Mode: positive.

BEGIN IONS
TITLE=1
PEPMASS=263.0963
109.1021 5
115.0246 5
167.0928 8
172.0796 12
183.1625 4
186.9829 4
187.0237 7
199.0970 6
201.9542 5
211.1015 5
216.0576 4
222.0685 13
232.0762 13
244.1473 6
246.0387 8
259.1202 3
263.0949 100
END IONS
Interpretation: The ion is C12H15N4OS+. Retention time: 0.7 min.

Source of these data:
Organism or sample type: Homo sapiens
Acquired on: maXis
Study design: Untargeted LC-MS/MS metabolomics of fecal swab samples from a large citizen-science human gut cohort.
Clinical group: unhealthy (not otherwise specified)
Extract: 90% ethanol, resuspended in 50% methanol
Material: feces
Project: AmericanGut3K dataset
